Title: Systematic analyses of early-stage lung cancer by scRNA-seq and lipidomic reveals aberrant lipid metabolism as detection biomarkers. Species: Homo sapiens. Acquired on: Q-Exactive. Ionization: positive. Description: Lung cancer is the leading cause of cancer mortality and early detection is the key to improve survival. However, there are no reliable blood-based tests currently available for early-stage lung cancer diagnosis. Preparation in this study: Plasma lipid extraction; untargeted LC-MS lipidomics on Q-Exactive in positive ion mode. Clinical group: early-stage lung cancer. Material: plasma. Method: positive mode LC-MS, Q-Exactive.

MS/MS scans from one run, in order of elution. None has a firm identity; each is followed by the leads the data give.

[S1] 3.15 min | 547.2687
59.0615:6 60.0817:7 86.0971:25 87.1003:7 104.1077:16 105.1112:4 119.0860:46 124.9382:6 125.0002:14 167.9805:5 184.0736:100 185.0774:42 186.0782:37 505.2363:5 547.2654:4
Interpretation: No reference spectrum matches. Formula: undetermined. Small ions: 119.0860 C9H11+, 104.1077 C5H14NO+, 86.0971 C5H12N+.

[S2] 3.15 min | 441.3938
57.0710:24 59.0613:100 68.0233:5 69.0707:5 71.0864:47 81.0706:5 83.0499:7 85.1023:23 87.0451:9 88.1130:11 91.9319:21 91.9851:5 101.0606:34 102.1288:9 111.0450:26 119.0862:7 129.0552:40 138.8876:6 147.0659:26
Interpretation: Likely formula C27H52O4 ([M+H]+, ion C27H53O4+). Likely class: Fatty Acyls.
Candidates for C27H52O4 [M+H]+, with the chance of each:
CCCCCCCCCCCCCOC(=O)CCCCC(=O)OCCCCCCCC (in silico) (14%)
other (86%)

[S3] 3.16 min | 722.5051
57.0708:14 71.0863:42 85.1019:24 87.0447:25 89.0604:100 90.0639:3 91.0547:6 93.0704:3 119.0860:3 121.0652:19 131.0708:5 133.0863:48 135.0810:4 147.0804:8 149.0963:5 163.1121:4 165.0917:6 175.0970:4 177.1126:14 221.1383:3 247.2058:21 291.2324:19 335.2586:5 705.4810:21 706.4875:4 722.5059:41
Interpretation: [M+NH4]+ of C37H68O12; a weak lead is CCCCCCCCCc1ccc(OCCOCCOCCOCCOCCOCCOCCOCCOCCOCCOCCO)cc1 or something close to it. Likely class: Phenol ethers.
Candidates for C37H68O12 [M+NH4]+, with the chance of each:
CCCCCCCCCc1ccc(OCCOCCOCCOCCOCCOCCOCCOCCOCCOCCOCCO)cc1 (37%)
CCCCCCC(C)(C)c1ccc(OCCOCCOCCOCCOCCOCCOCCOCCOCCOCCOCCO)cc1 (11%)
CCC(C)CCC(CC)c1ccc(OCCOCCOCCOCCOCCOCCOCCOCCOCCOCCOCCO)cc1 (6%)
other (46%)

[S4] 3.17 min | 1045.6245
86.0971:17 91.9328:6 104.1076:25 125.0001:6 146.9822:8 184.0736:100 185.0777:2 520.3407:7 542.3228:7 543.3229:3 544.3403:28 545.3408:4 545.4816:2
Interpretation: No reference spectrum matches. Formula: undetermined. Small ions: 104.1076 C5H14NO+, 86.0971 C5H12N+.

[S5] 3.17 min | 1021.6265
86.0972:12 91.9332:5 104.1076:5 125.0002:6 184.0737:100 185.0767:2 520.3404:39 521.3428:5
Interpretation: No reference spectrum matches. Formula: undetermined. Small ions: 104.1076 C5H14NO+, 86.0972 C5H12N+.

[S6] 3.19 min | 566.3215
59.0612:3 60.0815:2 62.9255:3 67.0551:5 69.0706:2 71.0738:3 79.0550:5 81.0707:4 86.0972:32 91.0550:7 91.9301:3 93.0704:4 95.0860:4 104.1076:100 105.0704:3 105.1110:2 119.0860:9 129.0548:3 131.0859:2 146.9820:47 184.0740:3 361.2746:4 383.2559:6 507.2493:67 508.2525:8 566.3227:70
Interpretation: Tentatively the lipid LPC 20:4 (C28H50NO7P, [M+Na]+).

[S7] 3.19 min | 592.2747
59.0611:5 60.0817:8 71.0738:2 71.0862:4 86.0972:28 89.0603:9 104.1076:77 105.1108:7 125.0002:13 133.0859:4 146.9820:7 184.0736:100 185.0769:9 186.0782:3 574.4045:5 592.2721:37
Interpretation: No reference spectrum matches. Formula: undetermined. Small ions: 104.1076 C5H14NO+, 89.0603 C4H9O2+, 86.0972 C5H12N+.

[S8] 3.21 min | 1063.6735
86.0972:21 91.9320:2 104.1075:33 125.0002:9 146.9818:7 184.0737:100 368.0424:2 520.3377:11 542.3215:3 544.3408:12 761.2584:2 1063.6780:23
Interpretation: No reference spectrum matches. Formula: undetermined. Small ions: 104.1075 C5H14NO+, 86.0972 C5H12N+.

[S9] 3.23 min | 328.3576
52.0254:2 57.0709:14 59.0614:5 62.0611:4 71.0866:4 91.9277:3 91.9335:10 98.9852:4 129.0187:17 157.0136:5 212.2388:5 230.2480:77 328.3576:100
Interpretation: Likely formula C21H45NO ([M+H]+, ion C21H46NO+). Likely class: Organonitrogen compounds.

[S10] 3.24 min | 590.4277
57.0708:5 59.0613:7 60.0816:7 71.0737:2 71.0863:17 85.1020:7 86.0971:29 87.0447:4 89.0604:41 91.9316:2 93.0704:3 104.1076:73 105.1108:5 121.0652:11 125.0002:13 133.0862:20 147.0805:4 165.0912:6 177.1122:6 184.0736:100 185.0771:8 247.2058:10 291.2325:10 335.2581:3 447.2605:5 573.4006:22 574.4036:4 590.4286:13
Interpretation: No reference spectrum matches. Formula: undetermined. Small ions: 104.1076 C5H14NO+, 89.0604 C4H9O2+, 86.0971 C5H12N+.

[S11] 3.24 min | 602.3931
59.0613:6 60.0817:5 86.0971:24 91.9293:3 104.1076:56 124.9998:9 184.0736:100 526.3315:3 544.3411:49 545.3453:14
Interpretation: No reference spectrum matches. Formula: undetermined. Small ions: 104.1076 C5H14NO+, 86.0971 C5H12N+, 59.0613 C2H7N2+.

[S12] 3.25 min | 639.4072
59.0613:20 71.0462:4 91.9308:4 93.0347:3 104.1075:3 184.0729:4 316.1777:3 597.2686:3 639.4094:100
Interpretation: Ion formula probably C33H60NaO10+. This ion alone may not settle the call.

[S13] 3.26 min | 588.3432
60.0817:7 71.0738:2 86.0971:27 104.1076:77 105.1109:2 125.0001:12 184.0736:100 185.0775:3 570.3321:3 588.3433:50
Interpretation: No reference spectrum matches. Formula: undetermined. Small ions: 104.1076 C5H14NO+, 86.0971 C5H12N+, 60.0817 C3H10N+.

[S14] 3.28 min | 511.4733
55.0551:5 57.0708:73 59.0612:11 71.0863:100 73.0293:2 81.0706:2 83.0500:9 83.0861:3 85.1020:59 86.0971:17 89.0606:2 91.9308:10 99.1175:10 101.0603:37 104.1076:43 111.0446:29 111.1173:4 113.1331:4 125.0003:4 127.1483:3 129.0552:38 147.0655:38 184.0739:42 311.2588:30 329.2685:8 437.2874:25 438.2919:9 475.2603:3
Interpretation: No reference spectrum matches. Formula: undetermined. Small ions: 85.1020 C6H13+, 71.0863 C5H11+, 57.0708 C4H9+.

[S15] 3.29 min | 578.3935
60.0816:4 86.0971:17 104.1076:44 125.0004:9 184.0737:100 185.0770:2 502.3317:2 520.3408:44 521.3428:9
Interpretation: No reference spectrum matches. Formula: undetermined. Small ions: 104.1076 C5H14NO+, 86.0971 C5H12N+.

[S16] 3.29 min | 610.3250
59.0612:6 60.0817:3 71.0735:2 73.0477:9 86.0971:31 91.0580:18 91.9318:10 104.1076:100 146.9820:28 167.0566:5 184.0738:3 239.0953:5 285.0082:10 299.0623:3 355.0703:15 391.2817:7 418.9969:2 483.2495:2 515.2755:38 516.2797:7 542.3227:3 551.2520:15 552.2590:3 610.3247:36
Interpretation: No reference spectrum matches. Formula: undetermined. Precursor loses C3H9N to 551.2520. Small ions: 104.1076 C5H14NO+, 86.0971 C5H12N+, 59.0612 C2H7N2+.

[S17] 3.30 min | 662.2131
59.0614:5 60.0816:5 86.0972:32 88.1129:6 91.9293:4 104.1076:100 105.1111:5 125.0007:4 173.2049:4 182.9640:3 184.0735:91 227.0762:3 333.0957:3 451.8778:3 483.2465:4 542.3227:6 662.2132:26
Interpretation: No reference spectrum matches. Formula: undetermined. Small ions: 104.1076 C5H14NO+, 88.1129 C5H14N+, 86.0972 C5H12N+.

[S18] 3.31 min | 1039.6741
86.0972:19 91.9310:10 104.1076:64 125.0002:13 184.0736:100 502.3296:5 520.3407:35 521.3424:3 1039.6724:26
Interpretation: Ion formula probably C52H101N2O14P2+. Likely class: Glycerophospholipids.

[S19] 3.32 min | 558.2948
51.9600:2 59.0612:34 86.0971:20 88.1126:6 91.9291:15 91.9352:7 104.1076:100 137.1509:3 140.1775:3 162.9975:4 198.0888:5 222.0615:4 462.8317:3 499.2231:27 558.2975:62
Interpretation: Ion formula probably C26H50KNO7P+. This ion alone may not settle the call.
